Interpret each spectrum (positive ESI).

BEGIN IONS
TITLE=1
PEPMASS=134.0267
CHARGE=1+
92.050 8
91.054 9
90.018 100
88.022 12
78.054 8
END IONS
Best ion formula, uncertain: C4H8NO2S+. Some main peaks are unassigned, so the spectrum may be mixed. Elutes at 3.2 min. Energy setting: 35.

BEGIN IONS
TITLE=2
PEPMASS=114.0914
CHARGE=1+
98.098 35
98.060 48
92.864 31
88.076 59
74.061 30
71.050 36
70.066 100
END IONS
Ion C6H12NO+, likely [M+H]+ of C6H11NO; structure open. Elutes at 3.3 min. Energy setting: 35.
Assigned peaks: 98.060 C5H8NO+ (loss of CH4) | 88.076 C4H10NO+ (loss of C2H2) | 74.061 C3H8NO+ (loss of C3H4) | 71.050 C4H7O+ (loss of C2H5N) | 70.066 C4H8N+ (loss of C2H4O)

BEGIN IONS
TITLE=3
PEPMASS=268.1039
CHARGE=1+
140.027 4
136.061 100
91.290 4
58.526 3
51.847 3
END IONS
The ion is C10H14N5O4+. A better scan would help confirm this. Elutes at 3.3 min. Energy setting: 35.
Ranked candidates for C10H13N5O4 [M+H]+: Adenosine, Nc1ncnc2c1ncn2C1OC(CO)C(O)C1O 0.25 | 2-(hydroxymethyl)-5-(2-imino-1H-purin-9-yl)oxolane-3,4-diol, N=c1nc2c(c[nH]1)ncn2C1OC(CO)C(O)C1O 0.03 | not listed 0.72
Assigned peaks: 136.061 C5H6N5+ (loss of C5H8O4)

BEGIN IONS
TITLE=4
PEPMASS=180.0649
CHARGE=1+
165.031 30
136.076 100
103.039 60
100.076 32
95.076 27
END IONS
Best ion formula, uncertain: C9H10NO3+. The spectrum may be mixed. Elutes at 3.5 min. Energy setting: 35.
Ranked candidates for C9H9NO3 [M+H]+: 4-Acetamidobenzoic acid, CC(=O)Nc1ccc(C(=O)O)cc1 0.27 | not listed 0.73
Assigned peaks: 136.076 C8H10NO+ (loss of CO2) | 103.039 C4H7O3+ (loss of C5H3N)

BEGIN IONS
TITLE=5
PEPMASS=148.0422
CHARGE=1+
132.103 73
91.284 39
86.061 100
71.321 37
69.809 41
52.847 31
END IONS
Best ion formula, uncertain: C5H10NO2S+. Some main peaks are unassigned, so the spectrum may be mixed. Elutes at 3.5 min. Energy setting: 35.

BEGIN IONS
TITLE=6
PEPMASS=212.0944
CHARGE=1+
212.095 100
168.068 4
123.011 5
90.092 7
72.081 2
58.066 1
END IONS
The ion is C7H18NO4S+. Class: Organic sulfonic acids and derivatives. Elutes at 3.5 min. Energy setting: 35.
Ranked candidates for C7H17NO4S [M+H]+: C[N+](C)(CCO)CCCS(=O)(=O)[O-] 0.30 | not listed 0.70
Assigned peaks: 212.095 C7H18NO4S+ (precursor) | 168.068 C5H14NO3S+ (loss of C2H4O) | 123.011 C3H7O3S+ (loss of C4H11NO) | 90.092 C4H12NO+ (loss of C3H6O3S) | 72.081 C4H10N+ (loss of C3H8O4S) | 58.066 C3H8N+ (loss of C4H10O4S)

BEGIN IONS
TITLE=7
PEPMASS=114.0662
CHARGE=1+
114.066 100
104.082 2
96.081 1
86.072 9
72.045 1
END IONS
[M+H]+ of C4H7N3O, probably Creatinine, CN1CC(=O)NC1=N. Elutes at 3.5 min. Energy setting: 35.
Ranked candidates: Creatinine, CN1CC(=O)NC1=N as [M+H]+ 0.71 | Creatine, CN(CC(=O)O)C(=N)N as [M+H-H2O]+ 0.05 | not listed 0.24
Assigned peaks: 114.066 C4H8N3O+ (precursor) | 86.072 C3H8N3+ (loss of CO) | 72.045 C3H6NO+ (loss of CH2N2)

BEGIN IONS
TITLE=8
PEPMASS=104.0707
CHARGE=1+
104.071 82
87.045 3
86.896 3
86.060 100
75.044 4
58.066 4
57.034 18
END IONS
[M+H]+ of C4H9NO2; a weak lead is 3-aminoisobutanoic acid, CC(CN)C(=O)O or something close to it. Elutes at 3.7 min. Energy setting: 35.
Ranked candidates for C4H9NO2 [M+H]+: 3-aminoisobutanoic acid, CC(CN)C(=O)O 0.40 | not listed 0.60
Assigned peaks: 104.071 C4H10NO2+ (precursor) | 86.060 C4H8NO+ (loss of H2O) | 75.044 C3H7O2+ (loss of CH3N) | 57.034 C3H5O+ (loss of CH5NO)

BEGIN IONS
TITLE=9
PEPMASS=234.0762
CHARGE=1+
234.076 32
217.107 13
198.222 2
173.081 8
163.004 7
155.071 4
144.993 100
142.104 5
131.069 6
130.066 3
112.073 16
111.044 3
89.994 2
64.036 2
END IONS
[M+Na]+ of C7H17NO4S; best candidate, uncertain: C[N+](C)(CCO)CCCS(=O)(=O)[O-]. Class: Organic sulfonic acids and derivatives. Elutes at 3.9 min. Energy setting: 35.
Ranked candidates for C7H17NO4S [M+Na]+: C[N+](C)(CCO)CCCS(=O)(=O)[O-] 0.58 | not listed 0.42
Assigned peaks: 234.076 C7H17NNaO4S+ (precursor) | 163.004 C3H8NaO4S+ (loss of C4H9N) | 144.993 C3H6NaO3S+ (loss of C4H11NO) | 112.073 C4H11NNaO+ (loss of C3H6O3S)

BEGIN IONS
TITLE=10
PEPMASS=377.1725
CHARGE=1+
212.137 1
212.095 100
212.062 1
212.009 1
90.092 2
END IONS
Tentative formulas, best first: C16H29N2O6S+, score 0.19. Elutes at 3.9 min. Energy setting: 35.

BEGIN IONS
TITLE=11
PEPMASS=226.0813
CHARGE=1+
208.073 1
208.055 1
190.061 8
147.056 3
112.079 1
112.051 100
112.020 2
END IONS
[M+H]+ of C9H11N3O4; best candidate, uncertain: Ancitabine, N=c1ccn2c(n1)OC1C(O)C(CO)OC12. Elutes at 4.0 min. Energy setting: 35.
Ranked candidates for C9H11N3O4 [M+H]+: Ancitabine, N=c1ccn2c(n1)OC1C(O)C(CO)OC12 0.60 | 3'-deoxy-3',4'-didehydro-cytidine, Nc1ccn(C2OC(CO)=CC2O)c(=O)n1 0.08 | N=c1ccn2c(n1)OCC1C(O)C(O)OC12 0.08 | N=c1ccn2c(n1)OC1C(CO)C(O)OC12 0.07 | not listed 0.17
Assigned peaks: 190.061 C9H8N3O2+ (loss of 2 H2O) | 112.051 C4H6N3O+ (loss of C5H6O3)

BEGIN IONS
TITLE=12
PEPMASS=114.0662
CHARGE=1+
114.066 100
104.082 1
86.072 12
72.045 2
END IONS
[M+H]+ of C4H7N3O, probably Creatinine, CN1CC(=O)NC1=N. Elutes at 4.0 min. Energy setting: 35.
Ranked candidates: Creatinine, CN1CC(=O)NC1=N as [M+H]+ 0.71 | Creatine, CN(CC(=O)O)C(=N)N as [M+H-H2O]+ 0.05 | not listed 0.24
Assigned peaks: 114.066 C4H8N3O+ (precursor) | 86.072 C3H8N3+ (loss of CO) | 72.045 C3H6NO+ (loss of CH2N2)

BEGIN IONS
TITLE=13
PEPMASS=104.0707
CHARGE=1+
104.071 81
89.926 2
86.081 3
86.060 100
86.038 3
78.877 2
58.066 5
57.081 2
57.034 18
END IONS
[M+H]+ of C4H9NO2; a weak lead is 3-aminoisobutanoic acid, CC(CN)C(=O)O or something close to it. Elutes at 4.0 min. Energy setting: 35.
Ranked candidates for C4H9NO2 [M+H]+: 3-aminoisobutanoic acid, CC(CN)C(=O)O 0.40 | not listed 0.60
Assigned peaks: 104.071 C4H10NO2+ (precursor) | 86.060 C4H8NO+ (loss of H2O) | 58.066 C3H8N+ (loss of CH2O2) | 57.034 C3H5O+ (loss of CH5NO)

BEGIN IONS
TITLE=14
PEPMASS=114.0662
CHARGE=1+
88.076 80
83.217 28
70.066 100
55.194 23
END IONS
Ion C4H8N3O+, likely [M+H]+ of C4H7N3O; structure open. Some main peaks are unassigned, so the spectrum may be mixed. Elutes at 4.0 min. Energy setting: 35.

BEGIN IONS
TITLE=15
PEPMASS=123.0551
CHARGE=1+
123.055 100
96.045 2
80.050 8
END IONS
[M+H]+ of C6H6N2O; a weak lead is Nicotinamide, NC(=O)c1cccnc1 or something close to it. Class: Pyridines and derivatives. Elutes at 4.1 min. Energy setting: 35.
Ranked candidates for C6H6N2O [M+H]+: Nicotinamide, NC(=O)c1cccnc1 0.44 | Isonicotinamide, NC(=O)c1ccncc1 0.08 | not listed 0.48
Assigned peaks: 123.055 C6H7N2O+ (precursor) | 96.045 C5H6NO+ (loss of HCN) | 80.050 C5H6N+ (loss of HNCO)

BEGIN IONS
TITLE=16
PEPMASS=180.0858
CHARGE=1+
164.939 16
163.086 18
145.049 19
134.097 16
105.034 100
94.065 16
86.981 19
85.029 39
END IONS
Best ion formula, uncertain: C6H14NO5+. A better scan would help confirm this. Elutes at 4.1 min. Energy setting: 35.

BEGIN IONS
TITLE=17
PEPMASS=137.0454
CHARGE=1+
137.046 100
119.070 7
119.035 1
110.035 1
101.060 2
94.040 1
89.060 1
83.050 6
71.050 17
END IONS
The ion is C5H5N4O+. Elutes at 4.1 min. Energy setting: 35.

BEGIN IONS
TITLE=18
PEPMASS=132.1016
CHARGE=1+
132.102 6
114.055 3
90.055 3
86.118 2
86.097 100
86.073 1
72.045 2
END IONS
Ion C6H14NO2+, likely [M+H]+ of C6H13NO2; structure open. Class: Carboxylic acids and derivatives. Elutes at 4.1 min. Energy setting: 35.
Ranked candidates for C6H13NO2 [M+H]+: Isoleucine, CCC(C)C(N)C(=O)O 0.27 | Leucine, CC(C)CC(N)C(=O)O 0.06 | 3-aminopentan-3-yl formate, CCC(N)(CC)OC=O 0.03 | not listed 0.64
Assigned peaks: 132.102 C6H14NO2+ (precursor) | 86.097 C5H12N+ (loss of CH2O2)

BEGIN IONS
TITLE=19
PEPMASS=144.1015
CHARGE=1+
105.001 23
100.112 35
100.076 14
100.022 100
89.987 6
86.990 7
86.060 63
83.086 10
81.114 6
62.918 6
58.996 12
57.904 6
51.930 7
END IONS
The ion is C7H14NO2+. A better scan would help confirm this. Some main peaks are unassigned, so the spectrum may be mixed. Elutes at 4.2 min. Energy setting: 35.

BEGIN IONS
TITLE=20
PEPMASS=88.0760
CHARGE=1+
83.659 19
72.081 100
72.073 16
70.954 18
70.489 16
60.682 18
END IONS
The ion is C4H10NO+. A better scan would help confirm this. Elutes at 4.2 min. Energy setting: 35.

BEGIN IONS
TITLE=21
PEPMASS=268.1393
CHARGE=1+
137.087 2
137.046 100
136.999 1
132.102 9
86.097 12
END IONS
Ion C11H18N5O3+, likely [M+H]+ of C11H17N5O3; structure open. Class: Carboxylic acids and derivatives. A better scan would help confirm this. Elutes at 4.3 min. Energy setting: 35.
Assigned peaks: 137.046 C5H5N4O+ (loss of C6H13NO2) | 132.102 C6H14NO2+ (loss of C5H4N4O) | 86.097 C5H12N+ (loss of C6H6N4O3)

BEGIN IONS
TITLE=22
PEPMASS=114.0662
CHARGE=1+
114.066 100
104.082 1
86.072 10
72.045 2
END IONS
[M+H]+ of C4H7N3O, probably Creatinine, CN1CC(=O)NC1=N. Elutes at 4.4 min. Energy setting: 35.
Ranked candidates: Creatinine, CN1CC(=O)NC1=N as [M+H]+ 0.71 | Creatine, CN(CC(=O)O)C(=N)N as [M+H-H2O]+ 0.05 | not listed 0.24
Assigned peaks: 114.066 C4H8N3O+ (precursor) | 86.072 C3H8N3+ (loss of CO) | 72.045 C3H6NO+ (loss of CH2N2)

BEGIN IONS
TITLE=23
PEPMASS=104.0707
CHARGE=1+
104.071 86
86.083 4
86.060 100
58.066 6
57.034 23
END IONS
[M+H]+ of C4H9NO2; a weak lead is 3-aminoisobutanoic acid, CC(CN)C(=O)O or something close to it. Elutes at 4.4 min. Energy setting: 35.
Ranked candidates for C4H9NO2 [M+H]+: 3-aminoisobutanoic acid, CC(CN)C(=O)O 0.40 | not listed 0.60
Assigned peaks: 104.071 C4H10NO2+ (precursor) | 86.060 C4H8NO+ (loss of H2O) | 58.066 C3H8N+ (loss of CH2O2) | 57.034 C3H5O+ (loss of CH5NO)

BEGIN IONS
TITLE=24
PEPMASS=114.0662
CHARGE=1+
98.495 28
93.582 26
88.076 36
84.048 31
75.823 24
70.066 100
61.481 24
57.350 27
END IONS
Best ion formula, uncertain: C4H8N3O+. A better scan would help confirm this. Some main peaks are unassigned, so the spectrum may be mixed. Elutes at 4.4 min. Energy setting: 35.

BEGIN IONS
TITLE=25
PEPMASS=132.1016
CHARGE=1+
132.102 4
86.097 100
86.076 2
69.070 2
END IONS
Ion C6H14NO2+, likely [M+H]+ of C6H13NO2; structure open. Class: Carboxylic acids and derivatives. Elutes at 4.5 min. Energy setting: 35.
Ranked candidates for C6H13NO2 [M+H]+: Leucine, CC(C)CC(N)C(=O)O 0.32 | Isoleucine, CCC(C)C(N)C(=O)O 0.10 | 3-aminopentan-3-yl formate, CCC(N)(CC)OC=O 0.04 | Norleucine, CCCCC(N)C(=O)O 0.03 | not listed 0.51
Assigned peaks: 132.102 C6H14NO2+ (precursor) | 86.097 C5H12N+ (loss of CH2O2)

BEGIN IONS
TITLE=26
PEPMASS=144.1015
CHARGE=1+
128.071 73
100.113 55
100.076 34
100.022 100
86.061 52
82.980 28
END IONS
The ion is C7H14NO2+. Elutes at 4.6 min. Energy setting: 35.
Assigned peaks: 128.071 C6H10NO2+ (loss of CH4) | 100.113 C6H14N+ (loss of CO2) | 100.076 C5H10NO+ (loss of C2H4O) | 86.061 C4H8NO+ (loss of C3H6O)

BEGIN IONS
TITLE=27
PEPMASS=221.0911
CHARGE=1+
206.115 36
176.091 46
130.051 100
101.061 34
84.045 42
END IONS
Best ion formula, uncertain: C11H13N2O3+. A better scan would help confirm this. Elutes at 4.7 min. Energy setting: 35.
Assigned peaks: 130.051 C5H8NO3+ (loss of C6H5N) | 84.045 C4H6NO+ (loss of C7H7NO2)

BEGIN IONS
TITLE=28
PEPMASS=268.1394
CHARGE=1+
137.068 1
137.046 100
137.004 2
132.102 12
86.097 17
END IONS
Ion C11H18N5O3+, likely [M+H]+ of C11H17N5O3; structure open. Class: Carboxylic acids and derivatives. Elutes at 4.7 min. Energy setting: 35.
Assigned peaks: 137.046 C5H5N4O+ (loss of C6H13NO2) | 132.102 C6H14NO2+ (loss of C5H4N4O) | 86.097 C5H12N+ (loss of C6H6N4O3)

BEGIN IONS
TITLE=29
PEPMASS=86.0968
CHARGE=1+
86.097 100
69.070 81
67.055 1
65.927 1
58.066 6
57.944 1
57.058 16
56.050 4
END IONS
Ion C5H12N+, likely [M+H]+ of C5H11N; structure open. Elutes at 4.7 min. Energy setting: 35.
Assigned peaks: 86.097 C5H12N+ (precursor) | 69.070 C5H9+ (loss of NH3) | 58.066 C3H8N+ (loss of C2H4) | 56.050 C3H6N+ (loss of C2H6)

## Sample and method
Organism or sample type: Mus musculus
Mass spectrometer: Thermo Q Exactive Orbitrap
Preparation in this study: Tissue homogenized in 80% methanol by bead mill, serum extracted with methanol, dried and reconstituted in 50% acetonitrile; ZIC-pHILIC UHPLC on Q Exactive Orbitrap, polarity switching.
Time: embryonic day 15
Material: maternal serum
Treatment: 13C-glucose infusion of dam for 3 hours
Genotype: wild type dam
Health: normal pregnancy (euglycemic)
Study: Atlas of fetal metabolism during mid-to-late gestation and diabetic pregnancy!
